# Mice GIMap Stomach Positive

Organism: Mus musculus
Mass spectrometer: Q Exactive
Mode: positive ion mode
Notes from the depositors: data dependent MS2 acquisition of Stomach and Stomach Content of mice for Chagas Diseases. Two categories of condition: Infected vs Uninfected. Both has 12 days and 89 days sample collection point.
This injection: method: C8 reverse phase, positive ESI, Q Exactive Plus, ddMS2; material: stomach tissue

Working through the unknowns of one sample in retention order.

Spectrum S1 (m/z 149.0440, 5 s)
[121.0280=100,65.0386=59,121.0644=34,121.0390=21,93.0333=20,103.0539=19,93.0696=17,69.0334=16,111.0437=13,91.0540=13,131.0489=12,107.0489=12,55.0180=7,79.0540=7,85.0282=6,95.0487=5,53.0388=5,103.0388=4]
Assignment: Tentative composition C5H9O5+. This ion alone may not settle the call.

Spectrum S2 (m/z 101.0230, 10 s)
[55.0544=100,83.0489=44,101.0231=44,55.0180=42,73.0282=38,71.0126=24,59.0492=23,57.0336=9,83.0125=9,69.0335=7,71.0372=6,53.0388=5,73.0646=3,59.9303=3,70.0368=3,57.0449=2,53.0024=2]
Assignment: Ion formula C4H5O3+; adduct and structure open.

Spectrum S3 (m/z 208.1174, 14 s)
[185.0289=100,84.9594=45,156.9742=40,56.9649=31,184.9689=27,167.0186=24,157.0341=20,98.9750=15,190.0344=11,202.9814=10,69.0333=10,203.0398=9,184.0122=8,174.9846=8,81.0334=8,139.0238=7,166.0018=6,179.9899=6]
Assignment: Tentative composition C8H18NO5+. This spectrum alone may not be enough to confirm it. Much of the strong signal is not assigned to this ion.

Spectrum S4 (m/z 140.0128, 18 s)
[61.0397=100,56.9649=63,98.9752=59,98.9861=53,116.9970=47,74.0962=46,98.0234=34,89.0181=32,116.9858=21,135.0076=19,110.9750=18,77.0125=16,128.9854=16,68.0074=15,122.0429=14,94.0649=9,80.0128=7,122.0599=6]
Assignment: Not annotated.

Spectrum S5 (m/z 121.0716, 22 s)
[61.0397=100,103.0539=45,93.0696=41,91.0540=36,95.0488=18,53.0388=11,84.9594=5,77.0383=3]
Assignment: Possibly a dimer of the ion at 61.0397.

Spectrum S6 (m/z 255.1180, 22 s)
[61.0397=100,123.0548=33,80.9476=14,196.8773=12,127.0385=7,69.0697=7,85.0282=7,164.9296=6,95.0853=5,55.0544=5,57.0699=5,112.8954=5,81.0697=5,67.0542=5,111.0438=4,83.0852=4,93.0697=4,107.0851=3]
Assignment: Small ions: 69.0697 C5H9+, 57.0699 C4H9+, 55.0544 C4H7+. Formula candidates: C8H19N2O7+, score 0.38.

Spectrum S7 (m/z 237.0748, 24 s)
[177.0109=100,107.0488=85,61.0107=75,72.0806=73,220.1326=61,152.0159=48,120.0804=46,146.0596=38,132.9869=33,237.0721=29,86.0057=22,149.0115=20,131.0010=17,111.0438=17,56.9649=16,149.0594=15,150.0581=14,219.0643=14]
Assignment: Neutral losses: H2O to 219.0643. Small ions: 111.0438 C6H7O2+, 107.0488 C7H7O+, 72.0806 C4H10N+.

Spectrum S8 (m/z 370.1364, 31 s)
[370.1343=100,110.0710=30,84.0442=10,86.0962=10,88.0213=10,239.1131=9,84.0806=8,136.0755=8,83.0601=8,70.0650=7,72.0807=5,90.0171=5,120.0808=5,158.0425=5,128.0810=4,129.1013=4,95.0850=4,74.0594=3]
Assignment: Small ions: 136.0755 C8H10NO+, 128.0810 C5H10N3O+, 120.0808 C8H10N+, 110.0710 C5H8N3+, 95.0850 C7H11+, 86.0962 C5H12N+, 84.0806 C5H10N+, 84.0442 C4H6NO+, 83.0601 C4H7N2+, 74.0594 C3H8NO+, 72.0807 C4H10N+, 70.0650 C4H8N+. Commonly read as 136.0755 (tyrosine immonium), 120.0808 (phenylalanine immonium), 110.0710 (histidine immonium), though other structures fit.

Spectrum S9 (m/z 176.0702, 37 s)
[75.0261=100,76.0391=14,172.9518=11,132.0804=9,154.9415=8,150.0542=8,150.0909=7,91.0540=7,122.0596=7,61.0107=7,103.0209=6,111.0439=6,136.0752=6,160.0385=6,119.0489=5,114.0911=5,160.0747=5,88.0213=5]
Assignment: Tentative composition C10H10NO2+. This ion alone may not settle the call. Much of the strong signal is not assigned to this ion.

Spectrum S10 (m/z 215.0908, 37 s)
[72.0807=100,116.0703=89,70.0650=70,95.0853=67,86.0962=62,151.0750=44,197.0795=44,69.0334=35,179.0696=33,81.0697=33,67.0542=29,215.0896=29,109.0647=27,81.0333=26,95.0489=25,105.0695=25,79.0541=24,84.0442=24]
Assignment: Neutral losses: H2O to 197.0795, 2 H2O to 179.0696, CH2O2 + H2O to 151.0750, C6H10O4 to 69.0334. Small ions: 151.0750 C9H11O2+, 109.0647 C7H9O+, 105.0695 C8H9+, 95.0853 C7H11+, 95.0489 C6H7O+, 84.0442 C4H6NO+, 81.0697 C6H9+, 81.0333 C5H5O+, 79.0541 C6H7+, 72.0807 C4H10N+, 70.0650 C4H8N+, 69.0334 C4H5O+, 67.0542 C5H7+. Commonly read as 84.0442 (glutamate or glutamine fragment), 70.0650 (proline immonium), though other structures fit.

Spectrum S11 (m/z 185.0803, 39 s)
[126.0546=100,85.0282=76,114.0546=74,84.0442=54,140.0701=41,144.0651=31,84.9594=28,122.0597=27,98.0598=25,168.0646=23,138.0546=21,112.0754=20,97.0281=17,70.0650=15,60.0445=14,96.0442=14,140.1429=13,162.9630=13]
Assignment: Small ions: 144.0651 C6H10NO3+, 140.0701 C7H10NO2+, 138.0546 C7H8NO2+, 126.0546 C6H8NO2+, 122.0597 C7H8NO+, 114.0546 C5H8NO2+, 112.0754 C6H10NO+, 97.0281 C5H5O2+, 85.0282 C4H5O2+, 60.0445 C2H6NO+.

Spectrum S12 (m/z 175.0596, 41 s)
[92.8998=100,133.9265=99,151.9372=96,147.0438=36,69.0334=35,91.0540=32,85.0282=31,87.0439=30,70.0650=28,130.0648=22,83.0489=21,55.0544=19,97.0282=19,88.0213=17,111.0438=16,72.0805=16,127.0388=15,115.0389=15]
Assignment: Neutral losses: C2H4O2 to 115.0389, CH2O2 + H2O to 111.0438. Small ions: 127.0388 C6H7O3+, 115.0389 C5H7O3+, 111.0438 C6H7O2+, 97.0282 C5H5O2+, 87.0439 C4H7O2+, 85.0282 C4H5O2+, 83.0489 C5H7O+, 70.0650 C4H8N+, 69.0334 C4H5O+, 55.0544 C4H7+. Commonly read as 70.0650 (proline immonium), though other structures fit.

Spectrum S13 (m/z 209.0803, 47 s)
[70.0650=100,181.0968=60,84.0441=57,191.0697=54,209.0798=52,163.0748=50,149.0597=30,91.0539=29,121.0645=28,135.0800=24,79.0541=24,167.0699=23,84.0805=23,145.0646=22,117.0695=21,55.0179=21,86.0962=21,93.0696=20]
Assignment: Neutral losses: H2O to 191.0697, CH2O2 to 163.0748, C2H4O2 to 149.0597, C2H2O3 to 135.0800. Small ions: 167.0699 C9H11O3+, 135.0800 C9H11O+, 121.0645 C8H9O+, 117.0695 C9H9+, 93.0696 C7H9+, 91.0539 C7H7+, 84.0441 C4H6NO+, 79.0541 C6H7+, 70.0650 C4H8N+, 55.0179 C3H3O+. Commonly read as 91.0539 (benzyl or tropylium), 84.0441 (glutamate or glutamine fragment), 70.0650 (proline immonium), though other structures fit.

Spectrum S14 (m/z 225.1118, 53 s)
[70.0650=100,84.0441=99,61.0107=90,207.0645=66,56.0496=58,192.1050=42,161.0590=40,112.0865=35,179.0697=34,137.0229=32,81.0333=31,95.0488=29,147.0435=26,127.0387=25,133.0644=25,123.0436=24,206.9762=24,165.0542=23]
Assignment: Neutral losses: C2H6O to 179.0697. Small ions: 127.0387 C6H7O3+, 123.0436 C7H7O2+, 95.0488 C6H7O+, 81.0333 C5H5O+, 70.0650 C4H8N+, 56.0496 C3H6N+. Commonly read as 70.0650 (proline immonium), though other structures fit.

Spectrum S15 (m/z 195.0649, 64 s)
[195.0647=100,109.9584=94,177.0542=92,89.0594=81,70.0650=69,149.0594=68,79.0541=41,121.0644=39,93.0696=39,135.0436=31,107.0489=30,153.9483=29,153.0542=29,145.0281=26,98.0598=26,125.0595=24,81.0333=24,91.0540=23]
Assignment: Neutral losses: H2O to 177.0542, CH2O2 to 149.0594, C2H4O2 to 135.0436, C2H2O3 to 121.0644. Small ions: 153.0542 C8H9O3+, 125.0595 C7H9O2+, 121.0644 C8H9O+, 107.0489 C7H7O+, 93.0696 C7H9+, 91.0540 C7H7+, 89.0594 C4H9O2+, 81.0333 C5H5O+, 79.0541 C6H7+. Commonly read as 91.0540 (benzyl or tropylium), 89.0594 (polyethylene glycol unit), though other structures fit.

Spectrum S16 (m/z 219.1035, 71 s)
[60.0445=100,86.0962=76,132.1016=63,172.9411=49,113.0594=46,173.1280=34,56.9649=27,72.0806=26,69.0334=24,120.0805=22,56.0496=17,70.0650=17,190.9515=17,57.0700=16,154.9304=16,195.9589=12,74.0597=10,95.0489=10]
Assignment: Small ions: 173.1280 C8H17N2O2+, 113.0594 C6H9O2+, 69.0334 C4H5O+, 57.0700 C4H9+.

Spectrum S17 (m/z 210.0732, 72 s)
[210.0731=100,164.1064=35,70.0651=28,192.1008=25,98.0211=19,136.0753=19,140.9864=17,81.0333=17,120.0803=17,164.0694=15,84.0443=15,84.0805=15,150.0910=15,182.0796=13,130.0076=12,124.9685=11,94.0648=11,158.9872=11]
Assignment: Neutral losses: CO to 182.0796. Small ions: 94.0648 C6H8N+, 84.0805 C5H10N+, 84.0443 C4H6NO+, 81.0333 C5H5O+, 70.0651 C4H8N+. Commonly read as 84.0805 (lysine or pipecolate immonium), 84.0443 (glutamate or glutamine fragment), 70.0651 (proline immonium), though other structures fit.

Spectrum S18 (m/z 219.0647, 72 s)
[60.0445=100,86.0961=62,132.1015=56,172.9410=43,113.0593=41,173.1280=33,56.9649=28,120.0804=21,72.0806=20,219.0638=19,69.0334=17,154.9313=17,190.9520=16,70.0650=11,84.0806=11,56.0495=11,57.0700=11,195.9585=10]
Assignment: Small ions: 113.0593 C6H9O2+, 86.0961 C5H12N+, 84.0806 C5H10N+, 72.0806 C4H10N+, 70.0650 C4H8N+, 69.0334 C4H5O+, 60.0445 C2H6NO+, 57.0700 C4H9+, 56.0495 C3H6N+. Commonly read as 86.0961 (leucine or isoleucine immonium), though other structures fit.

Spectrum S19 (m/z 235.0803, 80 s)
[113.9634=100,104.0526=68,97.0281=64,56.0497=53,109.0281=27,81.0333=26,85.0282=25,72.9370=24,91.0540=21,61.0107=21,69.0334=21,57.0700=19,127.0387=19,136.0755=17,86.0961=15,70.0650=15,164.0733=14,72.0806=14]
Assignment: Small ions: 127.0387 C6H7O3+, 109.0281 C6H5O2+, 97.0281 C5H5O2+, 91.0540 C7H7+, 85.0282 C4H5O2+, 81.0333 C5H5O+, 72.0806 C4H10N+, 70.0650 C4H8N+, 69.0334 C4H5O+, 57.0700 C4H9+, 56.0497 C3H6N+. Commonly read as 91.0540 (benzyl or tropylium), though other structures fit.

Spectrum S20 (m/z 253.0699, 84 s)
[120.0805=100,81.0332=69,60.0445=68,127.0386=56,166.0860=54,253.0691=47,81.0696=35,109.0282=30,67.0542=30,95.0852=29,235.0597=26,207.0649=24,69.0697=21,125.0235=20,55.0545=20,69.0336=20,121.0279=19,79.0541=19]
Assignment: Possibly a dimer of the ion at 127.0386. Neutral losses: H2O to 235.0597, CH2O2 to 207.0649, C5H8O4 to 121.0279. Small ions: 127.0386 C6H7O3+, 125.0235 C6H5O3+, 109.0282 C6H5O2+, 95.0852 C7H11+, 81.0696 C6H9+, 81.0332 C5H5O+, 79.0541 C6H7+, 69.0697 C5H9+, 69.0336 C4H5O+, 67.0542 C5H7+, 60.0445 C2H6NO+, 55.0545 C4H7+.

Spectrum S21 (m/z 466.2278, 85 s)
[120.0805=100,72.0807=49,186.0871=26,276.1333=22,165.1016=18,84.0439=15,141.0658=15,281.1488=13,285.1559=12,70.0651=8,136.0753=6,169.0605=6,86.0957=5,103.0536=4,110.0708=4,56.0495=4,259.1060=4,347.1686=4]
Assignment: Tentative composition C21H32N5O7+. This ion alone may not settle the call.
Peaks: m/z 281.1488 C14H21N2O4+; m/z 276.1333 C14H18N3O3+; m/z 186.0871 C7H12N3O3+; m/z 169.0605 C7H9N2O3+; m/z 165.1016 C9H13N2O+; m/z 141.0658 C6H9N2O2+; m/z 136.0753 C8H10NO+; m/z 120.0805 C8H10N+; m/z 110.0708 C5H8N3+; m/z 103.0536 C8H7+; m/z 86.0957 C5H12N+; m/z 84.0439 C4H6NO+; m/z 72.0807 C4H10N+; m/z 70.0651 C4H8N+; m/z 56.0495 C3H6N+

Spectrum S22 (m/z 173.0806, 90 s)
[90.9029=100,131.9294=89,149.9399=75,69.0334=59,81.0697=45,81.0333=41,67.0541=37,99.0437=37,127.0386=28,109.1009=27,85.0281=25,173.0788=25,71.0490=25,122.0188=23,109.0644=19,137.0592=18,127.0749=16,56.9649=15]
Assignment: Tentative composition C8H13O4+. This ion alone may not settle the call.
Peaks: m/z 173.0788 C8H13O4+ (precursor); m/z 137.0592 C8H9O2+ loss of 2 H2O; m/z 127.0749 C7H11O2+ loss of CH2O2; m/z 127.0386 C6H7O3+ loss of C2H6O; m/z 109.0644 C7H9O+ loss of CH2O2 + H2O; m/z 99.0437 C5H7O2+ loss of C3H6O2; m/z 85.0281 C4H5O2+ loss of C4H8O2; m/z 81.0697 C6H9+ loss of C2H4O4; m/z 81.0333 C5H5O+ loss of C3H8O3; m/z 71.0490 C4H7O+; m/z 69.0334 C4H5O+; m/z 67.0541 C5H7+

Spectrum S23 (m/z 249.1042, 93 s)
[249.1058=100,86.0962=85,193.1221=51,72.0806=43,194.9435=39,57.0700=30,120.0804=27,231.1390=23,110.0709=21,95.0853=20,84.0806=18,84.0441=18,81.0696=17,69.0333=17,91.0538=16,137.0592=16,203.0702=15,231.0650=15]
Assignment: Small ions: 120.0804 C8H10N+, 95.0853 C7H11+, 91.0538 C7H7+, 84.0806 C5H10N+, 84.0441 C4H6NO+, 81.0696 C6H9+, 72.0806 C4H10N+, 69.0333 C4H5O+, 57.0700 C4H9+. Commonly read as 120.0804 (phenylalanine immonium), 91.0538 (benzyl or tropylium), 84.0806 (lysine or pipecolate immonium), though other structures fit.

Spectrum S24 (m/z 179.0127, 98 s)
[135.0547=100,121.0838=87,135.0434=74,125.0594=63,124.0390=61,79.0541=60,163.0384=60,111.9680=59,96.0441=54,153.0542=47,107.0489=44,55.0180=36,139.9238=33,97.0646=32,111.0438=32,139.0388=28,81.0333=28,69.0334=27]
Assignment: Small ions: 55.0180 C3H3O+.

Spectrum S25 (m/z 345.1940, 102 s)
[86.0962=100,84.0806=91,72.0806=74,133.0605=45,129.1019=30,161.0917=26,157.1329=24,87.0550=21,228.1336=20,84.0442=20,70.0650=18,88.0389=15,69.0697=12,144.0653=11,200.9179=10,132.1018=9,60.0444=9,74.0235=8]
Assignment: Small ions: 161.0917 C6H13N2O3+, 157.1329 C8H17N2O+, 144.0653 C6H10NO3+, 132.1018 C6H14NO2+, 129.1019 C6H13N2O+, 88.0389 C3H6NO2+, 87.0550 C3H7N2O+, 86.0962 C5H12N+, 84.0806 C5H10N+, 84.0442 C4H6NO+, 74.0235 C2H4NO2+, 72.0806 C4H10N+, 70.0650 C4H8N+, 69.0697 C5H9+, 60.0444 C2H6NO+. Commonly read as 86.0962 (leucine or isoleucine immonium), 84.0806 (lysine or pipecolate immonium), 84.0442 (glutamate or glutamine fragment), though other structures fit. Formula candidates: C15H29N4O3S+, score 0.40.
